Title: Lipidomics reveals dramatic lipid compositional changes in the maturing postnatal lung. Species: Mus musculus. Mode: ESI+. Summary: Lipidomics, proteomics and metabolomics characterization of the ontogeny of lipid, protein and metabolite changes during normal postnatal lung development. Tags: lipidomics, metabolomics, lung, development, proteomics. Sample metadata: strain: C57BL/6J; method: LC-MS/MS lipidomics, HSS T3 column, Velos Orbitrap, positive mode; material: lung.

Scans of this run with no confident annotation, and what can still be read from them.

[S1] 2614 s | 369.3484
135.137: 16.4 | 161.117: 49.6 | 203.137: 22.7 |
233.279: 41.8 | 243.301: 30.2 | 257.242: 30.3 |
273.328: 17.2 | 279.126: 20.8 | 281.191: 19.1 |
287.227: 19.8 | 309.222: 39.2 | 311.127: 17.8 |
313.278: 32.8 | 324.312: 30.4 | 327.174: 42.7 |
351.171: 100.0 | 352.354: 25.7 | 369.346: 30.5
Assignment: The ion is C27H45+. A better scan would help confirm this. Much of the strong signal is not assigned to this ion.

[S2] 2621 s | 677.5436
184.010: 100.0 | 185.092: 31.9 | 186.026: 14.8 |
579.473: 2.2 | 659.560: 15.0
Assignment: Ranked ion formulas (unconfirmed): C37H77N2O6S+ 0.08.

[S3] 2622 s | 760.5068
184.007: 24.3 | 575.486: 100.0 = C33H67O7+ | 576.148: 3.5 |
588.497: 6.6 = C37H66NO4+ | 619.460: 12.1
Assignment: Tentative composition C40H75NO10P+. Confidence 0.72.

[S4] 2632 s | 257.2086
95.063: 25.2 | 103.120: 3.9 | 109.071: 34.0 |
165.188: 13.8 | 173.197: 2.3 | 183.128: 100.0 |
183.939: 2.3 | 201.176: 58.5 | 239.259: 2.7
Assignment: The ion is C15H29O3+. A better scan would help confirm this. Much of the strong signal is not assigned to this ion.

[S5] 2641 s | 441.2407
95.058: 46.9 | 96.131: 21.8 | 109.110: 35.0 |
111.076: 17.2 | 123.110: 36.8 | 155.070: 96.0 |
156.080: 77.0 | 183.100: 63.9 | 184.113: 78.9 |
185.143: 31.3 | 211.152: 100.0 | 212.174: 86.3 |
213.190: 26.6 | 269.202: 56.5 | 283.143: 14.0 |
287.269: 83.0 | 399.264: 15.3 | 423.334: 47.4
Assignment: Low-mass fragments fit 156.080 C11H10N+, 155.070 C8H11O3+.

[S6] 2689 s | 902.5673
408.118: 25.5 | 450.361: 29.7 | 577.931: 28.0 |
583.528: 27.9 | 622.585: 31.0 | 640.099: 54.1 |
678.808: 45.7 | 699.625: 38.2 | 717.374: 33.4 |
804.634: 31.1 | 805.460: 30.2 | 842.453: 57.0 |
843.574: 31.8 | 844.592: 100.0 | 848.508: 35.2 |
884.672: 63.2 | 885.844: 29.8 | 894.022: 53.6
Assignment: Tentative composition C47H85NO13P+. Much of the strong signal is not assigned to this ion.

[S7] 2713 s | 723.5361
146.981: 13.3 = C2H5NaO4P+ | 184.072: 8.8 | 500.479: 2.9 |
518.490: 2.4 | 540.472: 100.0 | 664.464: 33.9 = C36H68NNaO6P+ (C3H9N lost) |
723.537: 2.7 = C39H77N2NaO6P+ precursor
Assignment: Tentatively the lipid SM 34:2;O2 (C39H77N2O6P, [M+Na]+). Confidence 0.54.

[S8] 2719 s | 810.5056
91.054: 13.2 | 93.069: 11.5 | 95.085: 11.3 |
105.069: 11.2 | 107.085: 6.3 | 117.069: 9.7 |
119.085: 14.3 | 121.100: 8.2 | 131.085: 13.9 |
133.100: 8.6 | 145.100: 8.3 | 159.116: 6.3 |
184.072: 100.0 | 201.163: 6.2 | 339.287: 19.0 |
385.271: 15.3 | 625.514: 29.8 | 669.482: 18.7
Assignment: Low-mass fragments fit 159.116 C12H15+, 145.100 C11H13+, 133.100 C10H13+, 131.085 C10H11+, 121.100 C9H13+, 119.085 C9H11+, 117.069 C9H9+, 107.085 C8H11+, 105.069 C8H9+, 95.085 C7H11+, 93.069 C7H9+, 91.054 C7H7+.

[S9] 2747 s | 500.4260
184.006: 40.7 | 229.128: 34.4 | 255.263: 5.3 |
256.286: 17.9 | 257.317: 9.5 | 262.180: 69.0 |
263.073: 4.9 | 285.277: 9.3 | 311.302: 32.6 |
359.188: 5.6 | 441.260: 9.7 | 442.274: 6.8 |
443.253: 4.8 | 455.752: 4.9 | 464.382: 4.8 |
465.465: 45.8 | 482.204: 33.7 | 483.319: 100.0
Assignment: Tentative composition C29H58NO5+. A better scan would help confirm this.

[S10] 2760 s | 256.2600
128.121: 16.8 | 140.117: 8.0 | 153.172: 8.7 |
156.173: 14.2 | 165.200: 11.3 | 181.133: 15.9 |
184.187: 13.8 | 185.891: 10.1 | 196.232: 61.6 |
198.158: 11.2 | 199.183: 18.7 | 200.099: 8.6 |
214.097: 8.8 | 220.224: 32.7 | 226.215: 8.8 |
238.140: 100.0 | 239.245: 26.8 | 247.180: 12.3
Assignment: Unassigned.

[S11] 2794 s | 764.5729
184.030: 28.2 | 185.027: 4.5 | 364.323: 4.5 |
385.312: 2.6 | 401.319: 9.0 = C30H41+ | 478.334: 2.7 |
494.294: 5.3 | 510.510: 3.3 | 524.307: 2.8 |
595.564: 6.0 = C38H75O4+ | 623.549: 100.0 = C39H76O3P+ | 624.251: 3.9 |
705.650: 14.2 | 706.563: 26.9 | 726.566: 5.3 |
728.780: 4.5 | 746.545: 26.9 | 747.459: 3.7
Assignment: Tentatively the lipid PE 36:0;O (C41H82NO9P, [M+H]+). Confidence 0.56.

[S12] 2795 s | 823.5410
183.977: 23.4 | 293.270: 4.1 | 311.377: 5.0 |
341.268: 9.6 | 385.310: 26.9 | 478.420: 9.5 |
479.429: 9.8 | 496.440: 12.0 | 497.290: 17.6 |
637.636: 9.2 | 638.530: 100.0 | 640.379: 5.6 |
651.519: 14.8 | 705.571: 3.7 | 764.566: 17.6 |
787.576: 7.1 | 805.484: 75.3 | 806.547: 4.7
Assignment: Tentative composition C46H80O10P+. A better scan would help confirm this.

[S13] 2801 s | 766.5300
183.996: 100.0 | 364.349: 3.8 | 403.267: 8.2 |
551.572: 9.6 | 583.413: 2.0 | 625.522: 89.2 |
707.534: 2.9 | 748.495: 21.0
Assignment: Tentative composition C43H77NO8P+.

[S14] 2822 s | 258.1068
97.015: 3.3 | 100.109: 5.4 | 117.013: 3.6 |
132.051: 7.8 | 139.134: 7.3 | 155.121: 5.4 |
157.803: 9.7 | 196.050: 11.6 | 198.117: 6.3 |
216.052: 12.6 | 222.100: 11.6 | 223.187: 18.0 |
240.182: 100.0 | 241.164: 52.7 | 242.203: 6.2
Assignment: The ion is C8H21NO6P+. A better scan would help confirm this. Much of the strong signal is not assigned to this ion.

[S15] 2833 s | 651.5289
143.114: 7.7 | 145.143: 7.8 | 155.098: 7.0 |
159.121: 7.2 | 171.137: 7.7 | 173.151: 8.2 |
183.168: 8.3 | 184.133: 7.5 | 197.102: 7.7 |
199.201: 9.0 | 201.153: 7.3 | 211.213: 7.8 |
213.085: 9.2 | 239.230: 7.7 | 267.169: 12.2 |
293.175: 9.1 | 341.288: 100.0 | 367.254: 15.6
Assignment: The ion is C43H71O4+. A better scan would help confirm this. Much of the strong signal is not assigned to this ion.

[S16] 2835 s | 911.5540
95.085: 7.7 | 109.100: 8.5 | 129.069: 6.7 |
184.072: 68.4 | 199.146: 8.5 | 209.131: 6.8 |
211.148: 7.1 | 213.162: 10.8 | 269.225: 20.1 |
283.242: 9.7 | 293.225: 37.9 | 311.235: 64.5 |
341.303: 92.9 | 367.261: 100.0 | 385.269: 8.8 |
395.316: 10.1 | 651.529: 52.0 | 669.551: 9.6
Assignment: Low-mass fragments fit 129.069 C10H9+, 109.100 C8H13+, 95.085 C7H11+.

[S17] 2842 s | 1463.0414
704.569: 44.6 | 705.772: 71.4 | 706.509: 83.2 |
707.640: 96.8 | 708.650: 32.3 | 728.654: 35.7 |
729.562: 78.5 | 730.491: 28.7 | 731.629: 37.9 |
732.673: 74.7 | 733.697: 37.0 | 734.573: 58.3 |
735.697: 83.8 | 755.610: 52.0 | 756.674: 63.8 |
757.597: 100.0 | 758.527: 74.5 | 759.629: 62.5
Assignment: Tentative composition C76H154NO20P2+. Another ion of the same compound would help confirm this. Much of the strong signal is not assigned to this ion.

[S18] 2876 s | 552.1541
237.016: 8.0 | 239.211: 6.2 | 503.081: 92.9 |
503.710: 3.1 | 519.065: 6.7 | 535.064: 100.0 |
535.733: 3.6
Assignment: Reads as siloxane background ion. A better scan would help confirm this. Confidence 0.93.

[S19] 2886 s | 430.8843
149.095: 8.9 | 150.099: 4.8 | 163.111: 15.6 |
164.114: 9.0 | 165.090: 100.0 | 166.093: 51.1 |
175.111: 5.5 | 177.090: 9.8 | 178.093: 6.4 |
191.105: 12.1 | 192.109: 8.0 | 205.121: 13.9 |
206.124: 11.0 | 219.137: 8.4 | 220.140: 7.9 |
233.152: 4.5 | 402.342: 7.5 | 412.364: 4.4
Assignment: Low-mass fragments fit 163.111 C11H15O+, 149.095 C10H13O+.

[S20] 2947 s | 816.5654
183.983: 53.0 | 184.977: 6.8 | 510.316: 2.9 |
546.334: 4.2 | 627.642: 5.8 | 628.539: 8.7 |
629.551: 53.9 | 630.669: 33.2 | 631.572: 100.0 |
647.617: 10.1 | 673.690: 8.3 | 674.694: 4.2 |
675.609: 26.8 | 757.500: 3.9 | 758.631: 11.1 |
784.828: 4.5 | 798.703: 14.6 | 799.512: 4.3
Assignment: Tentative composition C44H83NO10P+.

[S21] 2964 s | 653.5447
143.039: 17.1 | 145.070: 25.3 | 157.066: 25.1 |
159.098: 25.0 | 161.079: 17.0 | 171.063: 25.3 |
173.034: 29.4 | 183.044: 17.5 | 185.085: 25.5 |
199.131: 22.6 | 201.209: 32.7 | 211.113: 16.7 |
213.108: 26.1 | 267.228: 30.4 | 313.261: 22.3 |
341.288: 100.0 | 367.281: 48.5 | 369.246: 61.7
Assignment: The ion is C43H73O4+. A better scan would help confirm this. Much of the strong signal is not assigned to this ion.

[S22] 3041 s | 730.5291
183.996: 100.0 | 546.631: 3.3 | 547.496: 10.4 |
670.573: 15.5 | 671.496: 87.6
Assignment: Ranked ion formulas (unconfirmed): C38H78NNaO8P+ 0.45.

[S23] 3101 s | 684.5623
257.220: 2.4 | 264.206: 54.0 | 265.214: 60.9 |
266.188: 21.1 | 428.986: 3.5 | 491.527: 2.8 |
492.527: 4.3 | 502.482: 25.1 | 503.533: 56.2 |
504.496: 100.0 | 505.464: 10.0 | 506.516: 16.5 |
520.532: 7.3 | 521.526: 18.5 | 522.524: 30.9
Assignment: Tentative composition C40H79NO5P+. Another ion of the same compound would help confirm this.

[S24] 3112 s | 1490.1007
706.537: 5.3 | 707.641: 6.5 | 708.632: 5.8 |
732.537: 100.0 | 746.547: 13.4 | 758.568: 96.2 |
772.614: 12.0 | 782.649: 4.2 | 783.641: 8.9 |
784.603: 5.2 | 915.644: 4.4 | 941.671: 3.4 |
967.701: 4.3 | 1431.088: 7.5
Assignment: Tentative composition C80H160N2NaO16P2+. Another ion of the same compound would help confirm this. Much of the strong signal is not assigned to this ion.

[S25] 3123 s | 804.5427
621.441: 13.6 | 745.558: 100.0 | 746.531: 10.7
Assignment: Tentative composition C44H80NNaO8P+. A better scan would help confirm this.
